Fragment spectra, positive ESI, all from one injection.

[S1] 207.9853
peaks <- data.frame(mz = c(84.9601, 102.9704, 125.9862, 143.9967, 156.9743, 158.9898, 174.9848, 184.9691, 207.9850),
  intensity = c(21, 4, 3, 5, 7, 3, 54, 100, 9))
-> Reads as inorganic or metal-containing ion. Confidence 0.80. RT 0.3 min.

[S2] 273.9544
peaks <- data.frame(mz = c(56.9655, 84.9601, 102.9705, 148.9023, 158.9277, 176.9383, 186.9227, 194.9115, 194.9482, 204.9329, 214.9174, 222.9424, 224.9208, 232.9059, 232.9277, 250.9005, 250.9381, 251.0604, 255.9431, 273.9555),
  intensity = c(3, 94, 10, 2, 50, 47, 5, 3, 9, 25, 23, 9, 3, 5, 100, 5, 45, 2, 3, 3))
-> Reads as inorganic or metal-containing ion. Confidence 0.80. RT 0.4 min.

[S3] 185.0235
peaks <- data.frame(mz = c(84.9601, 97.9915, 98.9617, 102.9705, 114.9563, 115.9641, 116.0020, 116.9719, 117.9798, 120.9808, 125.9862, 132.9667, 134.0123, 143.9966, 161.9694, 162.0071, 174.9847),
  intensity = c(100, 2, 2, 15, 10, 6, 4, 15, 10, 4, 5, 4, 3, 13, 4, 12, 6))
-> Likely calcium adduct ion: CaC5H9N2O3+. Confidence 0.93. RT 0.5 min.

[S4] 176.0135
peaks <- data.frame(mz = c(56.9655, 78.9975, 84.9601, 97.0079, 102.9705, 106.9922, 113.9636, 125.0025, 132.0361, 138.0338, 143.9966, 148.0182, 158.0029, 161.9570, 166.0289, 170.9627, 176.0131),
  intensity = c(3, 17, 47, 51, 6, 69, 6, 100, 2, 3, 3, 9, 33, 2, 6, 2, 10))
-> Likely calcium adduct ion: CaC6H6N3O+. Confidence 0.90. RT 0.5 min.

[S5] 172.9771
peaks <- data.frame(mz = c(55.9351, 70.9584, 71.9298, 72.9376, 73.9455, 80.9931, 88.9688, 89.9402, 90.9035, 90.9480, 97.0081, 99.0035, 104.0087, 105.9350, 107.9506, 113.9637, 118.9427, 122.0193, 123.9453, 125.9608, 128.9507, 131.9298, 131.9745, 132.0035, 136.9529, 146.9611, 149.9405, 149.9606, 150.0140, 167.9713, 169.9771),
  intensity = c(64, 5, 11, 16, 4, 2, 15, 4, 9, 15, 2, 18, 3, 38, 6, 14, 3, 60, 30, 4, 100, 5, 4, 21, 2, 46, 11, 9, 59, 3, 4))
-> Reads as inorganic or metal-containing ion. Confidence 0.80. RT 0.3 min.

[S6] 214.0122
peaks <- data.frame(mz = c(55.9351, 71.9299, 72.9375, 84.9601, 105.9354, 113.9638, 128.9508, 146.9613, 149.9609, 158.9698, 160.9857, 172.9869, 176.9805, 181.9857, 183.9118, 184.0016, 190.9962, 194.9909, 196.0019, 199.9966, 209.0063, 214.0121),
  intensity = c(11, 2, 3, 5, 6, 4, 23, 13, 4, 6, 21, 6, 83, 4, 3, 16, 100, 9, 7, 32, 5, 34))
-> Reads as inorganic or metal-containing ion. Confidence 0.80. RT 0.4 min.

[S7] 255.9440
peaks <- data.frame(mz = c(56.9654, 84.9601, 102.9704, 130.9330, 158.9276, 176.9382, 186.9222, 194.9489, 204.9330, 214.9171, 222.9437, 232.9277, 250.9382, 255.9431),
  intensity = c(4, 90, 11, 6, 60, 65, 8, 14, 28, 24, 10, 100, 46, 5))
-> Reads as inorganic or metal-containing ion. Confidence 0.80. RT 0.5 min.

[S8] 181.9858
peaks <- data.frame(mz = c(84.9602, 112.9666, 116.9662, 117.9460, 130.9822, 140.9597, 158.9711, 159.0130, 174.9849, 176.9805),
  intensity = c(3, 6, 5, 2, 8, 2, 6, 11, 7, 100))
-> Reads as inorganic or metal-containing ion. Confidence 0.80. RT 0.4 min.

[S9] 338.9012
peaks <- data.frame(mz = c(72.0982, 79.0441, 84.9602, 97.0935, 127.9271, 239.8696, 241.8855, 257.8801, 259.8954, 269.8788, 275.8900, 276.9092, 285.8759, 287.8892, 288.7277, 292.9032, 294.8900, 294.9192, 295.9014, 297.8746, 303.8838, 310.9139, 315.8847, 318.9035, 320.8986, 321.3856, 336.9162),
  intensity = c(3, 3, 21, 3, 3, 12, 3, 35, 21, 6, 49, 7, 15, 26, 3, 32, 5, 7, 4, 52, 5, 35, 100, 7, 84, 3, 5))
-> Reads as inorganic or metal-containing ion. Confidence 0.80. RT 0.3 min.

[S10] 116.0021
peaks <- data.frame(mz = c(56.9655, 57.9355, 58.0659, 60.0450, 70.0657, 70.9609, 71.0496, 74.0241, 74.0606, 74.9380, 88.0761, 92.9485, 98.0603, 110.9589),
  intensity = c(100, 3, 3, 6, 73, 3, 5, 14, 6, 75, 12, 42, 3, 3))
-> Unknown. RT 0.5 min.

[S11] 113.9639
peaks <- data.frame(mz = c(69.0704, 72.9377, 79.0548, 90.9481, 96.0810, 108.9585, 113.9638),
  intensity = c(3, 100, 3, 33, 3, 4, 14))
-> Likely iron adduct ion: FeC2H4NO+. Confidence 0.97. RT 0.3 min.

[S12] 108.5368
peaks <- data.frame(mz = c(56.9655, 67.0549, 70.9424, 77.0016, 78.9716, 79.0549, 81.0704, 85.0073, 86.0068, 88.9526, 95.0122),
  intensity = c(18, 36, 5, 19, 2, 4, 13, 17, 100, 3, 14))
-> Not annotated. RT 0.3 min.

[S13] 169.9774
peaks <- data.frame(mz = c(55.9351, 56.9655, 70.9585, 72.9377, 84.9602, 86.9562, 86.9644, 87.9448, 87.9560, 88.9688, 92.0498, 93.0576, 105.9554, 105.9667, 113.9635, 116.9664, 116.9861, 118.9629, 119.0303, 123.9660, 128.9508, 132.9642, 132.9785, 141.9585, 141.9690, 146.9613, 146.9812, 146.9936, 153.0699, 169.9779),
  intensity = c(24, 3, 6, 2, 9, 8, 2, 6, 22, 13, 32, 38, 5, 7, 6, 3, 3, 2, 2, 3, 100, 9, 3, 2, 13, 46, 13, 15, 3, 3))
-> Reads as inorganic or metal-containing ion. Confidence 0.80. RT 0.5 min.

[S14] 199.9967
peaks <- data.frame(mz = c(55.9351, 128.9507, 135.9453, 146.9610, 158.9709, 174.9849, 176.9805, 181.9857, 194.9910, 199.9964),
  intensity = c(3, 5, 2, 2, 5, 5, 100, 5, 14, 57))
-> Reads as inorganic or metal-containing ion. Confidence 0.80. RT 0.4 min.

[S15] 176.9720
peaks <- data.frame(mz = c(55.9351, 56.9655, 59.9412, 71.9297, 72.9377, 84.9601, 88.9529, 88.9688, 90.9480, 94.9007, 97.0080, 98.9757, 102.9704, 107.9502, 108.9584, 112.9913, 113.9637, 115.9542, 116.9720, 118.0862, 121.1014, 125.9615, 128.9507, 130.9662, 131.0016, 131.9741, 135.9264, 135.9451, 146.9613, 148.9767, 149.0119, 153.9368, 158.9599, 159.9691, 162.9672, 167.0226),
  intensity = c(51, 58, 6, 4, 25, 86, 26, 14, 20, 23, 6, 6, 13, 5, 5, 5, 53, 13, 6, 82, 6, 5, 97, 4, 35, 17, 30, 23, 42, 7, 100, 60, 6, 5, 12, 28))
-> Reads as inorganic or metal-containing ion. Confidence 0.80. RT 0.3 min.

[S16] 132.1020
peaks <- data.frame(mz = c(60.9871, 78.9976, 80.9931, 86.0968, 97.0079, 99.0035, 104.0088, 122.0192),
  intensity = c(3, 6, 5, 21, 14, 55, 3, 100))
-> The ion is C6H14NO2+. Some main peaks are unassigned, so the spectrum may be mixed. RT 0.4 min.

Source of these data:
MS platform: Q Exactive Plus
Method: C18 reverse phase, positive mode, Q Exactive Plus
Run type: blank
Study: Universtiy of Oklahoma USA soils 2019
Repository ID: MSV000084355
